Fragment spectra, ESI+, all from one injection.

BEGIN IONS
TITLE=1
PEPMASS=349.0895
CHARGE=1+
45.0322 52 C2H5O+
56.0489 45
69.0334 59 C4H5O+
81.0311 60 C3H6NaO+
85.0260 50 C2H6NaO2+
91.0531 98 C7H7+
110.9752 100
124.9904 50
181.0495 49 C9H9O4+
271.0177 45
END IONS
Best ion formula, uncertain: C15H18NaO8+. Estimated probability 0.68. Observed at 1.1 min.
Chance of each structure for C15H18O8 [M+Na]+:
O=C(O)C=Cc1ccc(OC2OC(CO)C(O)C(O)C2O)cc1: 22%
O=C(O)C=Cc1ccc(OC2C(CO)OC(O)C(O)C2O)cc1: 3%
not listed: 75%

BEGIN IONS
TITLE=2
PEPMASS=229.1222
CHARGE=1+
41.0383 33 C3H5+
84.9588 30
98.9526 33
115.0552 64
129.0704 42 C10H9+
141.0688 96 C11H9+ (loss of C4H8O2)
153.0681 69
156.0901 26
167.0844 100 C13H11+ (loss of C2H6O2)
186.1026 39 C13H14O+•
END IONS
C15H17O2+; most likely C15H16O2 as [M+H]+. No structure assigned. Estimated probability 0.81. Observed at 1.0 min.

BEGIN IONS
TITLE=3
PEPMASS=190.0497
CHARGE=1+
88.0285 3
97.0270 3
110.9733 3
116.0494 3
116.9756 3
134.0619 4
144.0445 91 C9H6NO+ (loss of CH2O2)
144.1031 3
172.0393 48 C10H6NO2+ (loss of H2O)
190.0505 100 C10H8NO3+ (precursor)
END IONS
[M+H]+ of C10H7NO3, probably Kynurenic acid, O=C(O)c1cc(=O)c2ccccc2[nH]1. Estimated probability 0.76. Observed at 1.0 min.
Chance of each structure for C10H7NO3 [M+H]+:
Kynurenic acid, O=C(O)c1cc(=O)c2ccccc2[nH]1: 76%
8-hydroxy-2-quinolinecarboxylic acid, O=C(O)c1ccc2cccc(O)c2n1: 4%
not listed: 20%

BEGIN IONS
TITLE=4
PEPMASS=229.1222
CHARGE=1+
43.0540 52 C3H7+
60.9574 56
109.0140 51
115.0524 52
143.0844 45 C11H11+ (loss of C4H6O2)
147.0459 34
153.0702 73 C12H9+ (loss of C3H8O2)
156.0935 95 C12H12+•
168.0930 100 C13H12+•
179.0006 51
END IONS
C15H17O2+; most likely C15H16O2 as [M+H]+. No structure assigned. Estimated probability 0.84. Observed at 1.0 min.
Chance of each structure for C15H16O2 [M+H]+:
Chamazulenecarboxylic acid, Cc1ccc(C(C)C(=O)O)cc2c(C)ccc1-2: 21%
2-(6,7-dimethylnaphthalen-2-yl)propanoic acid, Cc1cc2ccc(C(C)C(=O)O)cc2cc1C: 5%
C=C1C(=O)OC2Cc3c(C)ccc(C)c3CC12: 5%
not listed: 69%

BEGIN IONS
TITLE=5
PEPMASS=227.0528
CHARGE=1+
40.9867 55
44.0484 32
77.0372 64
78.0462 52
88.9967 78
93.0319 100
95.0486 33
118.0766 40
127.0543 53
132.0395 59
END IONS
Best ion formula, uncertain: C8H12NaO6+. This scan alone may not settle the call. Observed at 1.0 min.

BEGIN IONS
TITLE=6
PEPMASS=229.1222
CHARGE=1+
71.0490 13 C4H7O+
115.0535 18 C9H7+
130.0955 11
144.0183 18
155.0844 13 C12H11+ (loss of C3H6O2)
183.1163 100 C14H15+ (loss of CH2O2)
185.0934 8
194.0410 6
216.0369 18
229.1215 26 C15H17O2+ (precursor)
END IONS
C15H17O2+; most likely C15H16O2 as [M+H]+. No structure assigned. Estimated probability 0.71. Observed at 1.0 min.

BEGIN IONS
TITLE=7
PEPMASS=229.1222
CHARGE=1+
113.9626 18
141.0692 17 C11H9+ (loss of C4H8O2)
143.0858 19 C11H11+ (loss of C4H6O2)
153.0683 32 C12H9+ (loss of C3H8O2)
155.0849 23 C12H11+ (loss of C3H6O2)
156.0922 28 C12H12+•
167.0858 38 C13H11+ (loss of C2H6O2)
168.0942 100
183.1170 53 C14H15+ (loss of CH2O2)
201.1458 17
END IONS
Ion formula C15H17O2+; adduct and structure open. Estimated probability 1.00. Observed at 1.0 min.
Chance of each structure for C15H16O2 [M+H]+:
Chamazulenecarboxylic acid, Cc1ccc(C(C)C(=O)O)cc2c(C)ccc1-2: 8%
C=C1C(=O)OC2c3c(C)ccc(C)c3CCC12: 6%
Cc1ccc(C)c2c1CCC1=CC(=O)OC1C2: 3%
not listed: 83%

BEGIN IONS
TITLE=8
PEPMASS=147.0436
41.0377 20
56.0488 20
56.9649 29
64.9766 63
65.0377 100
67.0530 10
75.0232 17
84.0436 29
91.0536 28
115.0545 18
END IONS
Ion formula C9H7O2+; adduct and structure open. Observed at 0.9 min.

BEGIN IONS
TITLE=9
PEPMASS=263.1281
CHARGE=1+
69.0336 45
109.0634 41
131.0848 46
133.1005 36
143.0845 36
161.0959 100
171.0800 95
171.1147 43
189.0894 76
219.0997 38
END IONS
Precursor loses C5H8O4 to 131.0848. Ranked ion formulas (unconfirmed): C15H19O4+ (75% of fragment height). Assuming C15H19O4+: peaks explained: 219.0997 C13H15O3+, 189.0894 C12H13O2+, 171.0800 C12H11O+, 161.0959 C11H13O+, 143.0845 C11H11+, 133.1005 C10H13+, 131.0848 C10H11+, 109.0634 C7H9O+, 69.0336 C4H5O+. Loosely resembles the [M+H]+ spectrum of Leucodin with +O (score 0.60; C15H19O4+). Observed at 0.9 min.

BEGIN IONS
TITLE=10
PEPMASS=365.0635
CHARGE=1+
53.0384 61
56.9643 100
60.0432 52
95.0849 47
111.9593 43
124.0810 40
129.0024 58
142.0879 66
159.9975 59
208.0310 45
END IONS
Best ion formula, uncertain: C15H18KO8+. This ion alone may not settle the call. Some main peaks are unassigned, so the spectrum may be mixed. Observed at 1.1 min.

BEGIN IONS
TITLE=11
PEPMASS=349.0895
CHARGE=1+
85.0276 9 C4H5O2+
98.0574 9
146.0527 8
173.1011 10
185.0440 14 C8H9O5+
187.0362 26 C9H8NaO3+
289.0327 10 C12H10NaO7+ (loss of C3H8O)
307.1256 9
340.0592 9
349.0895 100 C15H18NaO8+ (precursor)
END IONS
Best ion formula, uncertain: C15H18NaO8+. Estimated probability 0.86. Observed at 1.1 min.
Chance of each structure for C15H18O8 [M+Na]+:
O=C(O)C=Cc1ccccc1OC1OC(CO)C(O)C(O)C1O: 20%
O=C(O)C=Cc1ccc(OC2OC(CO)C(O)C(O)C2O)cc1: 7%
Coumaroyl Hexoside, O=C(C=Cc1ccc(O)cc1)OC1OC(CO)C(O)C(O)C1O: 5%
not listed: 68%

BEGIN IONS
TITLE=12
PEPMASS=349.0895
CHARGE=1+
91.0537 18 C7H7+
106.0874 14
118.0856 43
152.0750 15
163.0391 15 C9H7O3+
185.0429 51
187.0366 26 C9H8NaO3+
201.0059 16
237.1126 14 C13H17O4+
349.0882 100 C15H18NaO8+ (precursor)
END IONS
C15H18NaO8+; most likely C15H18O8 as [M+Na]+. No structure assigned. Estimated probability 0.83. Observed at 1.1 min.
Chance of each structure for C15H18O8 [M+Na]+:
O=C(O)C=Cc1ccc(OC2OC(CO)C(O)C(O)C2O)cc1: 10%
Coumaroyl Hexoside, O=C(C=Cc1ccc(O)cc1)OC1OC(CO)C(O)C(O)C1O: 6%
O=C(C=C(O)c1ccccc1)OC1OC(CO)C(O)C(O)C1O: 5%
O=C(O)C=Cc1ccccc1OC1OC(CO)C(O)C(O)C1O: 4%
not listed: 75%

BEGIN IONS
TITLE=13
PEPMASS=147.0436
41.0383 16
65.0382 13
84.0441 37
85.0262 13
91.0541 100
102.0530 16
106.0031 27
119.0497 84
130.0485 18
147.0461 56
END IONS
Precursor loses CO to 119.0497. Low-mass fragments fit 91.0541 C7H7+, 84.0441 C4H6NO+, 65.0382 C5H5+, 41.0383 C3H5+. Observed at 0.9 min.

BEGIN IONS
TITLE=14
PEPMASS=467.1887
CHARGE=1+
109.0263 56 C4H6NaO2+
123.1166 52 C9H15+
147.0428 53 C9H7O2+
169.0520 30
195.0517 53
201.0075 45
203.0020 38 C3H7O10+
203.0514 100 C6H12NaO6+
208.0742 37
435.1288 33
END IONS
Best ion formula, uncertain: C21H32NaO10+. This scan alone may not settle the call. Estimated probability 0.69. Observed at 1.0 min.

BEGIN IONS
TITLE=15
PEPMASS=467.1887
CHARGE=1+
98.9741 50
118.0847 27
119.0480 20 C8H7O+
143.0874 20
147.0427 17 C9H7O2+
177.0505 14 C8H10NaO3+
185.0380 19
186.2212 18
203.0530 100
234.0641 29
END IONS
Best ion formula, uncertain: C21H32NaO10+. Estimated probability 0.83. Observed at 1.0 min.

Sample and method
Source: Thapsia garganica
Preparation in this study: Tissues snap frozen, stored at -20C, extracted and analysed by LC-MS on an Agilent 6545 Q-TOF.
Project: Thapsia Chemical Defense
Tags: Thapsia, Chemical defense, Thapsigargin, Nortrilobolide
